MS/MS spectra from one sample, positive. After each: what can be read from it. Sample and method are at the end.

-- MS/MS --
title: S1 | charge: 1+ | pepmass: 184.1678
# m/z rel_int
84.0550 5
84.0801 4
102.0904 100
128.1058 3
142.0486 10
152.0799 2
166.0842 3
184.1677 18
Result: C11H22NO+; most likely C11H21NO as [M+H]+. No structure assigned. Observed at 35 s.
Peaks: m/z 184.1677 C11H22NO+ precursor; m/z 102.0904 C5H12NO+ (C6H10 lost)

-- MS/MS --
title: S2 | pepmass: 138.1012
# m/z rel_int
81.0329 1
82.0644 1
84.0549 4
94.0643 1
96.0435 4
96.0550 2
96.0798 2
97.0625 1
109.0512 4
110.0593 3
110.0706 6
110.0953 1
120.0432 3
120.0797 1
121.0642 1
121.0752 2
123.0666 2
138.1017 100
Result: C7H12N3+; most likely C7H11N3 as [M+H]+. No structure assigned. Observed at 36 s.

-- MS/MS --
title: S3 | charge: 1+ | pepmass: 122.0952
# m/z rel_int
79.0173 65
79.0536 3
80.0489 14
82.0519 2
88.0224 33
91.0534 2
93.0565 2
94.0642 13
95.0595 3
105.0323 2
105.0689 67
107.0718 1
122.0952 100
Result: C8H12N+; most likely C8H11N as [M+H]+. No structure assigned. Observed at 37 s.

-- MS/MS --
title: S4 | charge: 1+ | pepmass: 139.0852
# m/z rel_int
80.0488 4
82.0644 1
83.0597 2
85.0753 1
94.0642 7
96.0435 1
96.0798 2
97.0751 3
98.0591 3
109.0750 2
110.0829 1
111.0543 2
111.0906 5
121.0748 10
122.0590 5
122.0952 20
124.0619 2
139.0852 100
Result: C7H11N2O+; most likely C7H10N2O as [M+H]+. No structure assigned. Observed at 38 s.
Peaks: m/z 139.0852 C7H11N2O+ precursor; m/z 122.0590 C7H8NO+ (NH3 lost); m/z 121.0748 C7H9N2+ (H2O lost); m/z 111.0906 C6H11N2+ (CO lost); m/z 111.0543 C5H7N2O+ (C2H4 lost); m/z 109.0750 C6H9N2+ (CH2O lost); m/z 98.0591 C5H8NO+ (C2H3N lost); m/z 97.0751 C5H9N2+ (C2H2O lost); m/z 96.0798 C6H10N+ (HNCO lost); m/z 96.0435 C5H6NO+ (C2H5N lost); m/z 94.0642 C6H8N+ (CH3NO lost); m/z 85.0753 C4H9N2+ (C3H2O lost); m/z 83.0597 C4H7N2+ (C3H4O lost); m/z 82.0644 C5H8N+ (C2H3NO lost); m/z 80.0488 C5H6N+ (C2H5NO lost)

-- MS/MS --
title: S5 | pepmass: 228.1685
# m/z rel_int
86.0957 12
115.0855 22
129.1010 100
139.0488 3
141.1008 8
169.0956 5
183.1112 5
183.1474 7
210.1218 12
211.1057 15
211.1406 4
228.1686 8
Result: C11H22N3O2+; most likely C11H21N3O2 as [M+H]+. No structure assigned. Observed at 38 s.
Peaks: m/z 228.1686 C11H22N3O2+ precursor; m/z 183.1474 C10H19N2O+ (CH3NO lost); m/z 183.1112 C9H15N2O2+ (C2H7N lost); m/z 169.0956 C8H13N2O2+ (C3H9N lost); m/z 141.1008 C7H13N2O+ (C4H9NO lost); m/z 129.1010 C6H13N2O+ (C5H9NO lost); m/z 115.0855 C5H11N2O+; m/z 86.0957 C5H12N+

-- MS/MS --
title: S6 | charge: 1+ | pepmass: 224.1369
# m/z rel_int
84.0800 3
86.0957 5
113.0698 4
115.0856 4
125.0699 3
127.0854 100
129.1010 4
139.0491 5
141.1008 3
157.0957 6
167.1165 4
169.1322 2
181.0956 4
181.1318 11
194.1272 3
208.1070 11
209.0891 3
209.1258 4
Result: Tentative composition C11H18N3O2+. Another ion of the same compound would help confirm this. Observed at 39 s.
Peaks: m/z 208.1070 C10H14N3O2+ (CH4 lost); m/z 181.1318 C10H17N2O+ (HNCO lost); m/z 181.0956 C9H13N2O2+ (C2H5N lost); m/z 167.1165 C9H15N2O+ (C2H3NO lost); m/z 157.0957 C7H13N2O2+ (C4H5N lost); m/z 139.0491 C6H7N2O2+ (C5H11N lost); m/z 129.1010 C6H13N2O+ (C5H5NO lost); m/z 127.0854 C6H11N2O+ (C5H7NO lost); m/z 113.0698 C5H9N2O+; m/z 86.0957 C5H12N+

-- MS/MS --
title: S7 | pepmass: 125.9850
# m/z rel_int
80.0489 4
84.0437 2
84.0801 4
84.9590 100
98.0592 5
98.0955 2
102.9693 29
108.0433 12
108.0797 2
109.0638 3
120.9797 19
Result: Likely calcium adduct ion: CaC3H4NO2+. Observed at 40 s.

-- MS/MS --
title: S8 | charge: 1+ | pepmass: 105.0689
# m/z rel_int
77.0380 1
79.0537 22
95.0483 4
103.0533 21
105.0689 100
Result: The ion is C8H9+. Observed at 41 s.

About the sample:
Sample origin: Homo sapiens
Acquired on: Q Exactive
Clinical group: no disease reported
Method: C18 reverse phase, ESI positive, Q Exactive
Extract: methanol-water (1:1)
Material: tooth powder
Project: phase2 1000 teeth
Repository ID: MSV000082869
